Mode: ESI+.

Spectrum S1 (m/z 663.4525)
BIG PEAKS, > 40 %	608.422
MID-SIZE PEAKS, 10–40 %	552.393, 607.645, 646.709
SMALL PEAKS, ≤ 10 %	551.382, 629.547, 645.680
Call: The ion is C42H64O4P+. This scan alone may not settle the call. tR 33.3 min.

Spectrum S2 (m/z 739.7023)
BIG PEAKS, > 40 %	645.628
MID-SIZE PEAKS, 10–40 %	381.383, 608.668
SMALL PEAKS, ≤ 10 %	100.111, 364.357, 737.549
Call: Ranked ion formulas (unconfirmed): C49H91N2O2+ (85% of fragment height). Under C49H91N2O2+: main product ions: 645.628 C42H81N2O2+, 608.668 C41H86NO+, 381.383 C24H49N2O+, 364.357 C24H46NO+, 100.111 C6H14N+. tR 33.3 min.

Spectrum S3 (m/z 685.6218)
BIG PEAKS, > 40 %	384.325 [C26H42NO+], 386.340 [C26H44NO+]
MID-SIZE PEAKS, 10–40 %	401.352 [C26H45N2O+], 403.367 [C26H47N2O+]
SMALL PEAKS, ≤ 10 %	105.069 [C8H9+], 131.085, 282.279, 355.299 [C25H39O+], 367.299, 667.642
Call: Ion formula probably C44H81N2O3+. tR 33.3 min.
Structure candidates for C44H80N2O3 [M+H]+, most likely first: CCCCCCCCCCCCCCCCCC(=O)NCc1cccc(CNC(=O)CCCCCCCCCCC(O)CCCCCC)c1 0.15; CCCCCCCCCCCCCCCCCC(=O)NCc1ccc(CNC(=O)CCCCCCCCCCC(O)CCCCCC)cc1 (in silico) 0.04; none of these 0.81

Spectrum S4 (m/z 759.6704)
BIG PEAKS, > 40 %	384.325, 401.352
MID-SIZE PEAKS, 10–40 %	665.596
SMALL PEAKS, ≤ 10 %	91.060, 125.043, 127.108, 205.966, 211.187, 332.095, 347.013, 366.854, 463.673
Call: Ranked ion formulas (unconfirmed): C44H92N2O5P+ (69% of fragment height). tR 33.4 min.

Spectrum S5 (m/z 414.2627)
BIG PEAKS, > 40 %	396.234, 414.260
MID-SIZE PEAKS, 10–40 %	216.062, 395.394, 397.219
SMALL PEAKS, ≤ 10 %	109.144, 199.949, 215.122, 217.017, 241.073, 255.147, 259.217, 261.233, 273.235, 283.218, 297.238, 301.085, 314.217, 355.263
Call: The ion is C25H36NO4+. This scan alone may not settle the call. Some main peaks are unassigned, so the spectrum may be mixed. tR 33.4 min.

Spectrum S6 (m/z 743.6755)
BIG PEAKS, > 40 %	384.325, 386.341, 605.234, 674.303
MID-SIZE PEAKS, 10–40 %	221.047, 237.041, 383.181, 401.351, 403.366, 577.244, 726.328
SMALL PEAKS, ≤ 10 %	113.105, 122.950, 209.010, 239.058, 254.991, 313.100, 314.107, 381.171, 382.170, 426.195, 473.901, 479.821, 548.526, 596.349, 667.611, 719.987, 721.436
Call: Ion formula probably C49H88N2NaO+. This scan alone may not settle the call. tR 33.4 min.

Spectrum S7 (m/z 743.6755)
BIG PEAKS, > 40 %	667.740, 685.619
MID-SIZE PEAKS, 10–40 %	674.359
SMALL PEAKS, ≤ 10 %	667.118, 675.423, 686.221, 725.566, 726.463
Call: Ion formula probably C49H88N2NaO+. This scan alone may not settle the call. tR 33.4 min.

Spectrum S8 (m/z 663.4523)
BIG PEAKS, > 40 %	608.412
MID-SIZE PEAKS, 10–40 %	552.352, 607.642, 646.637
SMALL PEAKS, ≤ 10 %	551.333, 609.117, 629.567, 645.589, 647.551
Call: [M+H]+ of C42H63O4P, probably Tris(2,4-di-tert-butylphenyl)phosphate, CC(C)(C)c1ccc(OP(=O)(Oc2ccc(C(C)(C)C)cc2C(C)(C)C)Oc2ccc(C(C)(C)C)cc2C(C)(C)C)c(C(C)(C)C)c1. Likely class: Organic phosphoric acids and derivatives. This scan alone may not settle the call. tR 33.4 min.
Structure candidates for C42H63O4P [M+H]+, most likely first: Tris(2,4-di-tert-butylphenyl)phosphate, CC(C)(C)c1ccc(OP(=O)(Oc2ccc(C(C)(C)C)cc2C(C)(C)C)Oc2ccc(C(C)(C)C)cc2C(C)(C)C)c(C(C)(C)C)c1 0.77; none of these 0.23

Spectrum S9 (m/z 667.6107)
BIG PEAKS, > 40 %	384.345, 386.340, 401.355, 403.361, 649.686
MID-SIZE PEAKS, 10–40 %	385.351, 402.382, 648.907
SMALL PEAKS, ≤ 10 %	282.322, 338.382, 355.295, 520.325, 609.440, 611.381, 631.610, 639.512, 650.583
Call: Ion formula probably C44H79N2O2+. tR 33.5 min.

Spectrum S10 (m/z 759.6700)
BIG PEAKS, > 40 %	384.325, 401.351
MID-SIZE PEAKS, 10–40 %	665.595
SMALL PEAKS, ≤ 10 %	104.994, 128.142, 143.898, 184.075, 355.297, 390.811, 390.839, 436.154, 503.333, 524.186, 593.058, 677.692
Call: Ranked ion formulas (unconfirmed): C44H92N2O5P+ (64% of fragment height); C51H87N2O2+ (60% of fragment height). tR 33.5 min.

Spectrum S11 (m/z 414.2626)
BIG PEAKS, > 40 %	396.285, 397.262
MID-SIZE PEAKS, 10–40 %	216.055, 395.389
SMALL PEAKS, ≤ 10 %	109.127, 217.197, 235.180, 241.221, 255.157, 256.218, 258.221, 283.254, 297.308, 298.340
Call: The ion is C25H36NO4+. This scan alone may not settle the call. tR 33.5 min.

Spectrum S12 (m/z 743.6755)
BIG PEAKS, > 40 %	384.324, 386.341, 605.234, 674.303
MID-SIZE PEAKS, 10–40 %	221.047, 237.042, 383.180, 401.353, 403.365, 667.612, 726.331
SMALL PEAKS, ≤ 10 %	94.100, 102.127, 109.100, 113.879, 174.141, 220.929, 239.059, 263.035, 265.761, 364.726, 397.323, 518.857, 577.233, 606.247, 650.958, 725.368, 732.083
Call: Ion formula probably C49H88N2NaO+. This scan alone may not settle the call. tR 33.6 min.

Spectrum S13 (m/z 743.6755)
BIG PEAKS, > 40 %	667.594, 685.634 [C46H82N2Na+ loss of C3H6O]
MID-SIZE PEAKS, 10–40 %	674.321
SMALL PEAKS, ≤ 10 %	675.416, 725.628, 726.630
Call: Ion formula probably C49H88N2NaO+. This scan alone may not settle the call. tR 33.6 min.

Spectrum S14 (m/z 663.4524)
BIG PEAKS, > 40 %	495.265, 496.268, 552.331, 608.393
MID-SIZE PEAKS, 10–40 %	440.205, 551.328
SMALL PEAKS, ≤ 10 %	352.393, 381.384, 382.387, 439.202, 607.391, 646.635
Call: The ion is C42H64O4P+. Some main peaks are unassigned, so the spectrum may be mixed. tR 33.6 min.

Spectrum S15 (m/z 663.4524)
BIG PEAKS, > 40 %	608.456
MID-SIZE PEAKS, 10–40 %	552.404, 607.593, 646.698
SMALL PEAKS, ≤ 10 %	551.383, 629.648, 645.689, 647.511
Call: The ion is C42H64O4P+. This scan alone may not settle the call. Some main peaks are unassigned, so the spectrum may be mixed. tR 33.6 min.

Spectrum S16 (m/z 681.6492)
BIG PEAKS, > 40 %	381.383 [C24H49N2O+], 645.628 [C42H81N2O2+ loss of 2 H2O]
MID-SIZE PEAKS, 10–40 %	100.112 [C6H14N+], 364.357 [C24H46NO+]
Call: Tentatively CCCCCCC(O)CCCCCCCCCCC(=O)NCCCCCCNC(=O)CCCCCCCCCCC(O)CCCCCC or a related isomer (C42H84N2O4, [M+H]+). tR 33.6 min.
Structure candidates for C42H84N2O4 [M+H]+, most likely first: CCCCCCC(O)CCCCCCCCCCC(=O)NCCCCCCNC(=O)CCCCCCCCCCC(O)CCCCCC 0.58; none of these 0.42

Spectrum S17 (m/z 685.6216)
BIG PEAKS, > 40 %	384.325 [C26H42NO+], 386.341 [C26H44NO+]
MID-SIZE PEAKS, 10–40 %	401.352 [C26H45N2O+], 403.367 [C26H47N2O+]
SMALL PEAKS, ≤ 10 %	105.069 [C8H9+], 122.096, 131.085, 282.279, 355.299 [C25H39O+], 367.299, 667.643
Call: Ion formula probably C44H81N2O3+. tR 33.6 min.
Structure candidates for C44H80N2O3 [M+H]+, most likely first: CCCCCCCCCCCCCCCCCC(=O)NCc1cccc(CNC(=O)CCCCCCCCCCC(O)CCCCCC)c1 0.15; CCCCCCCCCCCCCCCCCC(=O)NCc1ccc(CNC(=O)CCCCCCCCCCC(O)CCCCCC)cc1 (in silico) 0.04; none of these 0.81

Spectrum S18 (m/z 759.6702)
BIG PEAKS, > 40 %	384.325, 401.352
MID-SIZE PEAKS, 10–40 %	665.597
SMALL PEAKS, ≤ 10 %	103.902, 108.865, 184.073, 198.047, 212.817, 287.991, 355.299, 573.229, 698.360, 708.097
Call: Ranked ion formulas (unconfirmed): C44H92N2O5P+ (74% of fragment height). tR 33.6 min.

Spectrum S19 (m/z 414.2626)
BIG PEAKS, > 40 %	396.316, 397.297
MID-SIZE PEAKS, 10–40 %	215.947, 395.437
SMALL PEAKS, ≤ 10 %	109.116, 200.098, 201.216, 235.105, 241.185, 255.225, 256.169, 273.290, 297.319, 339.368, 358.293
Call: The ion is C25H36NO4+. This scan alone may not settle the call. Some main peaks are unassigned, so the spectrum may be mixed. tR 33.7 min.

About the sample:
Source given for the study: soil microbial community
MS platform: LTQ Orbitrap Velos Pro
Study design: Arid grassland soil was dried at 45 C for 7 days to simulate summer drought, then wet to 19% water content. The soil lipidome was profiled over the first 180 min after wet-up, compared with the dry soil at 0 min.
This injection: treatment: rewetting with water to 19% gravimetric water; material: arid grassland soil; time: 10 min after wet-up; method: LC-MS/MS positive mode, reversed-phase lipidomics
Dataset: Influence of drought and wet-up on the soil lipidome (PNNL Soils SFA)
Keywords: soil lipidomics, drought, wet-up
MassIVE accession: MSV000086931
